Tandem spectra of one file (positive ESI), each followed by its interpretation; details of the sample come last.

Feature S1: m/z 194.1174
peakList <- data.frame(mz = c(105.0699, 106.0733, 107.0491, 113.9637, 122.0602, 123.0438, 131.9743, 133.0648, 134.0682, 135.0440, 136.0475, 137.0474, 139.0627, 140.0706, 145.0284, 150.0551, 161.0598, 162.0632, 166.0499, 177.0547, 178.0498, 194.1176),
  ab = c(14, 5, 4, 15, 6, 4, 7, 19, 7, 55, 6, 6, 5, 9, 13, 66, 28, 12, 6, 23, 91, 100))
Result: Tentative composition C11H16NO2+. tR 2.5 min.

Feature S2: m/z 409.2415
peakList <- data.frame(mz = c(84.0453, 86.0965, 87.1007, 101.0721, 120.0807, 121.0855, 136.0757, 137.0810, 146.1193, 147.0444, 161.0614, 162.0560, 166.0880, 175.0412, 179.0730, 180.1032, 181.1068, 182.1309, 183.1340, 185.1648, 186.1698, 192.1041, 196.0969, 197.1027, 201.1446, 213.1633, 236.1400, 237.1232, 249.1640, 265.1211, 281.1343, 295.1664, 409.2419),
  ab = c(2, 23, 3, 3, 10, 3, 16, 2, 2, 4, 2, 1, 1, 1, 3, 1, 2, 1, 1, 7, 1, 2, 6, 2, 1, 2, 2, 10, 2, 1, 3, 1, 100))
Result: Tentative composition C18H34N4NaO5+. Another ion of the same compound would help confirm this. Confidence 0.84. tR 2.5 min.
Annotated peaks: 84.0453 C4H6NO+; 86.0965 C5H12N+; 120.0807 C8H10N+; 136.0757 C8H10NO+; 147.0444 C9H7O2+; 179.0730 C13H9N+•; 185.1648 C10H21N2O+; 196.0969 C10H14NO3+; 213.1633 C16H21+; 237.1232 C12H17N2O3+; 295.1664 C15H23N2O4+; 409.2419 precursor

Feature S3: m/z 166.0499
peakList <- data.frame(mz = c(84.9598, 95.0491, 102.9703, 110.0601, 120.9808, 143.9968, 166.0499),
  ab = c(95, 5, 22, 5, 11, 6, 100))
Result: Likely calcium adduct ion: CaC2H12N3O3+. Confidence 0.59. tR 2.5 min.

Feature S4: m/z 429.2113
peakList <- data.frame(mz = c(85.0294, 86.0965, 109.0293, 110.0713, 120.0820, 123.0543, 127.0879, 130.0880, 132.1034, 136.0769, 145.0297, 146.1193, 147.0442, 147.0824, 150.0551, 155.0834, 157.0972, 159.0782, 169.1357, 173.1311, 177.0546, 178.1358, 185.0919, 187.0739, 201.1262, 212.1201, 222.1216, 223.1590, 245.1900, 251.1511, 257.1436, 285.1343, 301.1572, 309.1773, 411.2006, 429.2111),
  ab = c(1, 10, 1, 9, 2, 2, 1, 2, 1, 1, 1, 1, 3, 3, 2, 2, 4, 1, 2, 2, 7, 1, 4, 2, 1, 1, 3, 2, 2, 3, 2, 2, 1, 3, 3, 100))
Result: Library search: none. No confident formula. Losses from the precursor: H2O to 411.2006. Fragments with one fitting formula: 109.0293 C6H5O2+, 86.0965 C5H12N+, 85.0294 C4H5O2+. tR 2.5 min.

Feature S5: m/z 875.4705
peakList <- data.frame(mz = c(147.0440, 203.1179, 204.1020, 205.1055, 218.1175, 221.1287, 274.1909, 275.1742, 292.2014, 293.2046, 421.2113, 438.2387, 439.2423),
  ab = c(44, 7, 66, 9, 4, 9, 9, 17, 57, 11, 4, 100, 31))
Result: Tentative composition C50H63N6O8+. Confidence 0.67. tR 2.5 min.
Annotated peaks: 147.0440 C9H7O2+; 203.1179 C12H15N2O+; 204.1020 C12H14NO2+; 218.1175 C13H16NO2+; 221.1287 C12H17N2O2+; 274.1909 C16H24N3O+; 292.2014 C16H26N3O2+; 438.2387 C25H32N3O4+

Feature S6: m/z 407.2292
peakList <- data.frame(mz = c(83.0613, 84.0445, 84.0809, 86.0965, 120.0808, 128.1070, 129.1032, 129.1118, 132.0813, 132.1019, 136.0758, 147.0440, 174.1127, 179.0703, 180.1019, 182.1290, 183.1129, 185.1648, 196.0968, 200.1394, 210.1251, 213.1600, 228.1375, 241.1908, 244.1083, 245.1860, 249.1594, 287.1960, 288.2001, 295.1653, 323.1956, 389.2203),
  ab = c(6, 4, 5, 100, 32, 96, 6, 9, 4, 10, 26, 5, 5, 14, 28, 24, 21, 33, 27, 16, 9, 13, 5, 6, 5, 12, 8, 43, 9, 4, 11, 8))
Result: Tentative composition C20H31N4O5+. Confidence 0.67. tR 2.5 min.
Annotated peaks: 83.0613 C4H7N2+; 84.0445 C4H6NO+; 84.0809 C5H10N+; 86.0965 C5H12N+; 120.0808 C8H10N+; 128.1070 C7H14NO+; 129.1032 C6H13N2O+; 132.0813 C9H10N+; 132.1019 C6H14NO2+; 136.0758 C8H10NO+; 147.0440 C9H7O2+; 174.1127 C8H16NO3+; 179.0703 C10H11O3+; 180.1019 C10H14NO2+; 182.1290 C9H16N3O+; 183.1129 C9H15N2O2+; 185.1648 C10H21N2O+; 196.0968 C10H14NO3+; 200.1394 C9H18N3O2+; 213.1600 C11H21N2O2+; 228.1375 C15H18NO+; 241.1908 C13H25N2O2+; 244.1083 C13H14N3O2+; 245.1860 C12H25N2O3+; 249.1594 C14H21N2O2+; 287.1960 C14H27N2O4+; 295.1653 C15H23N2O4+; 323.1956 C17H27N2O4+; 389.2203 C20H29N4O4+

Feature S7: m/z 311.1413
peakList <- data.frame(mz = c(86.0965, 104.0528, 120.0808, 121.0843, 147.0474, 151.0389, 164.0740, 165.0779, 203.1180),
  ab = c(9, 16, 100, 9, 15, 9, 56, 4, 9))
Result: Likely COC(=O)C(CCSC)NC(=O)C(N)Cc1ccccc1 or a close isomer (C15H22N2O3S, [M+H]+). Class: Carboxylic acids and derivatives. Confidence 0.73. tR 2.6 min.
Annotated peaks: 86.0965 C5H12N+; 104.0528 C4H10NS+; 120.0808 C8H10N+; 147.0474 C6H11O2S+; 151.0389 C8H7O3+; 164.0740 C6H14NO2S+; 203.1180 C12H15N2O+
Candidates for C15H22N2O3S [M+H]+, with the chance of each: COC(=O)C(CCSC)NC(=O)C(N)Cc1ccccc1 (73%); none of these (27%)

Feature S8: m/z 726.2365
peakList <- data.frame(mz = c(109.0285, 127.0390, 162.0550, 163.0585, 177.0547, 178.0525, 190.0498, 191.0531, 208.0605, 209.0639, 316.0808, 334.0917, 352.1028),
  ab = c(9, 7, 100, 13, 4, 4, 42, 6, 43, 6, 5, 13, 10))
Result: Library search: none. Ranked ion formulas (unconfirmed): C40H40NO10S+ (score 0.24, explains 100%). tR 2.6 min.

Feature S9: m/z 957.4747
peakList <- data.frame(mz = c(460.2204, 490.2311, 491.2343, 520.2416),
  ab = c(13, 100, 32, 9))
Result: Tentatively COc1cc(C=CC(=O)NCCCCN(CCCN)C(=O)C=Cc2ccc(O)cc2)ccc1O or a related isomer (C26H33N3O5, [2M+Na]+). Another ion of the same compound would help confirm this. Confidence 0.52. tR 2.6 min.

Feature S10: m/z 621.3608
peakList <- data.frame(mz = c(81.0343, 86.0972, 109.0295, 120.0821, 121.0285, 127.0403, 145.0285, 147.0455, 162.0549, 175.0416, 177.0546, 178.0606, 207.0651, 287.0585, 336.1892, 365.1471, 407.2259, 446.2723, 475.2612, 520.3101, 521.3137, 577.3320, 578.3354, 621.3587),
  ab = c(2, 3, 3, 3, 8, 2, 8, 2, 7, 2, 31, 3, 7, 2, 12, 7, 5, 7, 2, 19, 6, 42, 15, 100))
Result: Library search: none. No confident formula. Fragments with one fitting formula: 86.0972 C5H12N+, 81.0343 C5H5O+. tR 2.6 min.

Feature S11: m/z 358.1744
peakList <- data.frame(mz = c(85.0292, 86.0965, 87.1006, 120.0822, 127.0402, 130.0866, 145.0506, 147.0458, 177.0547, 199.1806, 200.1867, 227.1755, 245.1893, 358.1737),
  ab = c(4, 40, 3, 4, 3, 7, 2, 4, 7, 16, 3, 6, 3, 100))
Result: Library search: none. No confident formula. Fragments with one fitting formula: 130.0866 C6H12NO2+, 86.0965 C5H12N+, 85.0292 C4H5O2+. tR 2.6 min.

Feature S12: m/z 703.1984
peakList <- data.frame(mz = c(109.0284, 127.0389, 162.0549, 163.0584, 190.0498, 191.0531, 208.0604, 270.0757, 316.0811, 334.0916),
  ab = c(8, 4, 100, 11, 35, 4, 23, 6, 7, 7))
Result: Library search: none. Ranked ion formulas (unconfirmed): C29H39N2O16S+ (score 0.09, explains 98%). tR 2.6 min.

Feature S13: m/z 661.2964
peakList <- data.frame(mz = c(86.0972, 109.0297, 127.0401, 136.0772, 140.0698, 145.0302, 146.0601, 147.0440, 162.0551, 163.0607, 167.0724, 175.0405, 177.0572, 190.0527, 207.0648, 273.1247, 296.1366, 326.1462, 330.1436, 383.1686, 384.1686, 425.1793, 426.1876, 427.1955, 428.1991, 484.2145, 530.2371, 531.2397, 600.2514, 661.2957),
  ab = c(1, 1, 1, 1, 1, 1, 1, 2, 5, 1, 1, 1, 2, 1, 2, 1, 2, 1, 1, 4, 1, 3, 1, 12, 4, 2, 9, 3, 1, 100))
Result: Likely formula C32H42N6O8 ([M+Na]+, ion C32H42N6NaO8+). Another ion of the same compound would help confirm this. Confidence 0.89. tR 2.7 min.
Annotated peaks: 86.0972 C5H12N+; 140.0698 C7H10NO2+; 146.0601 C9H8NO+; 147.0440 C9H7O2+; 162.0551 C9H8NO2+; 177.0572 C13H7N+•; 661.2957 precursor

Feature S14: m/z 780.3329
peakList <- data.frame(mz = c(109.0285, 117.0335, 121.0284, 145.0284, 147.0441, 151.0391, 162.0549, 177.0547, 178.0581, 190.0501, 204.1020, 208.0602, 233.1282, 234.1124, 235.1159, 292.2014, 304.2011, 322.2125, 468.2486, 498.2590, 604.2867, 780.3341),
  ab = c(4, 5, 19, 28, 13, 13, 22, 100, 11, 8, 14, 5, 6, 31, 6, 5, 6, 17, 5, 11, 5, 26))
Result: Tentative composition C40H50N3O13+. Confidence 0.52. tR 2.7 min.
Annotated peaks: 109.0285 C6H5O2+; 117.0335 C8H5O+; 121.0284 C7H5O2+; 145.0284 C9H5O2+; 147.0441 C9H7O2+; 151.0391 C8H7O3+; 162.0549 C9H8NO2+; 177.0547 C10H9O3+; 190.0501 C10H8NO3+; 204.1020 C12H14NO2+; 208.0602 C10H10NO4+; 233.1282 C13H17N2O2+; 234.1124 C13H16NO3+; 292.2014 C16H26N3O2+; 304.2011 C17H26N3O2+; 322.2125 C17H28N3O3+; 468.2486 C26H34N3O5+; 498.2590 C27H36N3O6+; 604.2867 C30H42N3O10+; 780.3341 precursor

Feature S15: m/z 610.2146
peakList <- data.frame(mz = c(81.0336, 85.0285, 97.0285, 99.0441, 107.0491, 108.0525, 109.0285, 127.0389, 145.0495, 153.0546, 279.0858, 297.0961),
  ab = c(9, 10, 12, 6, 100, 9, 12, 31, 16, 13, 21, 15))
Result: Tentative composition C28H36NO14+. Confidence 0.70. tR 2.7 min.
Annotated peaks: 81.0336 C5H5O+; 85.0285 C4H5O2+; 97.0285 C5H5O2+; 99.0441 C5H7O2+; 107.0491 C7H7O+; 109.0285 C6H5O2+; 127.0389 C6H7O3+; 145.0495 C6H9O4+; 153.0546 C8H9O3+; 279.0858 C14H15O6+; 297.0961 C14H17O7+

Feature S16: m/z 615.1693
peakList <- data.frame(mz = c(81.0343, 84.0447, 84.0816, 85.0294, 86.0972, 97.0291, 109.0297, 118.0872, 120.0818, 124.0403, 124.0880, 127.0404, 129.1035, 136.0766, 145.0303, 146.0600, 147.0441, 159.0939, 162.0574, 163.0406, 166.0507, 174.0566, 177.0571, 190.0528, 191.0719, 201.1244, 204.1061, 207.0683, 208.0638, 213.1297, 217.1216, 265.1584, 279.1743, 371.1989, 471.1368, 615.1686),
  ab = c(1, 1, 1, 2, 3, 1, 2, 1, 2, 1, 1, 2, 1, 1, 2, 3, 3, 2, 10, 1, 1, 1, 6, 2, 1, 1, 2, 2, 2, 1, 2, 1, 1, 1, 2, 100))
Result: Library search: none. No confident formula. Fragments with one fitting formula: 136.0766 C8H10NO+, 118.0872 C5H12NO2+, 97.0291 C5H5O2+, 86.0972 C5H12N+, 84.0816 C5H10N+, 84.0447 C4H6NO+, 81.0343 C5H5O+. tR 2.7 min.

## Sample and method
Source: Zea mays
Mass spectrometer: Q-Exactive
Preparation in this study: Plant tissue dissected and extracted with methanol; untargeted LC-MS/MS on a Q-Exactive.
Treatment: untreated control
Extract: methanol
Material: corn plant tissue
Dataset: Corn-Bacillus Interaction V
